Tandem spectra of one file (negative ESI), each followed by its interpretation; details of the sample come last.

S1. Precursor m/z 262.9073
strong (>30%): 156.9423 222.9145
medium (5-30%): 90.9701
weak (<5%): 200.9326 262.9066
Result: Reads as inorganic or metal-containing ion. Retention 14.1 min. Energy setting: 35.

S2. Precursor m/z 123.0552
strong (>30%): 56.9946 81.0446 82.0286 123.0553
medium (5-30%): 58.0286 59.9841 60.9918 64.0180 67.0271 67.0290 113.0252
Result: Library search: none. No formula scored well. Precursor loses C2H2O to 81.0446. The spectrum may be mixed. Retention 14.1 min. Energy setting: 35.

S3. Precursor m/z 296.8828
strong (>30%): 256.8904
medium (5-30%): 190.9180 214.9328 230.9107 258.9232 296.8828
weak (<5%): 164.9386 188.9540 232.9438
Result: Reads as inorganic or metal-containing ion. Retention 14.1 min. Energy setting: 35.

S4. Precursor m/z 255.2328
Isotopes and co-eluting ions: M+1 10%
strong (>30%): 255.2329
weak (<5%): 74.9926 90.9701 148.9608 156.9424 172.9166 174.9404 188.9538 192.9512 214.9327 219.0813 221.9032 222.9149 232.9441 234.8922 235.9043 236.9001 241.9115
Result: Ion C16H31O2-, likely [M-H]- of C16H32O2; structure open. Retention 14.2 min. Energy setting: 35.

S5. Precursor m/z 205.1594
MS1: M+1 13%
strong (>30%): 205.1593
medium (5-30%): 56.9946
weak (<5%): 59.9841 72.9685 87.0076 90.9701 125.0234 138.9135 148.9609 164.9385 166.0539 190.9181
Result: Ion formula probably C14H21O-. This scan alone may not settle the call. Retention 14.3 min. Energy setting: 35.

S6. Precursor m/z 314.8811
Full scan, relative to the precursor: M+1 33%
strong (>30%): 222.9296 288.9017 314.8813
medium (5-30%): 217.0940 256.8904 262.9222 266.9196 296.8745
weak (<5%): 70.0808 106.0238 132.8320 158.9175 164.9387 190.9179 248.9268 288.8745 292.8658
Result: Reads as inorganic or metal-containing ion. This scan alone may not settle the call. Retention 14.3 min. Energy setting: 35.

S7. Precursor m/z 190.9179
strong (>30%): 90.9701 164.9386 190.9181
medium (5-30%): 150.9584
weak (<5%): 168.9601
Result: Reads as inorganic or metal-containing ion. Retention 14.4 min. Energy setting: 35.

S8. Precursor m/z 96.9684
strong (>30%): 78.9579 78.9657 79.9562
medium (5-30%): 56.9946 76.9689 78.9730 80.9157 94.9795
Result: Reads as inorganic or metal-containing ion. Retention 14.4 min. Energy setting: 35.

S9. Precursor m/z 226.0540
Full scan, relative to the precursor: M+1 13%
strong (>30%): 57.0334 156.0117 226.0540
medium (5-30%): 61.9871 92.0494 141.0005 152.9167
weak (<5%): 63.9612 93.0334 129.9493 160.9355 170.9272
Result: Ion formula probably C10H12NO3S-. The call may need more than this one scan. Retention 14.4 min. Energy setting: 35.

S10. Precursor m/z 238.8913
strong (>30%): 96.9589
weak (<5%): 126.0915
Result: Reads as inorganic or metal-containing ion. Retention 14.5 min. Energy setting: 35.

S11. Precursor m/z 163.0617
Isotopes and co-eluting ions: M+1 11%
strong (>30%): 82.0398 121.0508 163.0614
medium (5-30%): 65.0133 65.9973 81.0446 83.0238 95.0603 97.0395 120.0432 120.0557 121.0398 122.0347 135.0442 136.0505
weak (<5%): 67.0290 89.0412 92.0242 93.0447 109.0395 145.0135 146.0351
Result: Ion formula probably C7H7N4O-. This ion alone may not settle the call. Retention 14.5 min. Energy setting: 35.

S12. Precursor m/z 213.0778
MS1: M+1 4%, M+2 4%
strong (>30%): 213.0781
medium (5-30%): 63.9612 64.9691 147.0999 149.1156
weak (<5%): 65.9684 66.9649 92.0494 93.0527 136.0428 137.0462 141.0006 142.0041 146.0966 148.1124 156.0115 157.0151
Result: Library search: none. No formula scored well. Precursor loses C4H8 to 157.0151. By mass alone: 157.0151 C6H5O5-. Retention 14.6 min. Energy setting: 35.

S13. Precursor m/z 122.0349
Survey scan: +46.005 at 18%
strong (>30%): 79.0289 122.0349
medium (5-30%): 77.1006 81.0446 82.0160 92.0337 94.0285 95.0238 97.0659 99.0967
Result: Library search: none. No formula scored well. Precursor loses HCN to 95.0238, HNCO to 79.0289. Retention 14.6 min. Energy setting: 35.

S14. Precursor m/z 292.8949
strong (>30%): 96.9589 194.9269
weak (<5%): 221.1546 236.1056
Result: Reads as inorganic or metal-containing ion. Retention 14.7 min. Energy setting: 35.

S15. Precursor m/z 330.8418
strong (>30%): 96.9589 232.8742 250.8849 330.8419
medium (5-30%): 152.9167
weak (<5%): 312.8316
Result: Reads as inorganic or metal-containing ion. Retention 14.7 min. Energy setting: 35.

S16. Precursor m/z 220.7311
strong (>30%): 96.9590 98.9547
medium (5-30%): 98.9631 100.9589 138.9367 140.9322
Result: Reads as inorganic or metal-containing ion. Retention 14.7 min. Energy setting: 35.

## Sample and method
Acquired on: Q Exactive
Preparation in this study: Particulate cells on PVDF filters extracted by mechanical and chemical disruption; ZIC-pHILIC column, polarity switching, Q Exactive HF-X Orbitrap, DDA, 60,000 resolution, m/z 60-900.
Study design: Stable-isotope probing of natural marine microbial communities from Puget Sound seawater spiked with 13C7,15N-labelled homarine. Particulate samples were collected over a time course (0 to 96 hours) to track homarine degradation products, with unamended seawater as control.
Sample: time: 24 hours; material: marine particulate matter on filter; treatment: 13C7,15N-labelled homarine; dose: 90 nM; latitude and longitude as deposited: 48.15 N, 123.01 W; setting: Puget Sound seawater, 8 m depth, summer; method: HILIC negative mode DDA
Study: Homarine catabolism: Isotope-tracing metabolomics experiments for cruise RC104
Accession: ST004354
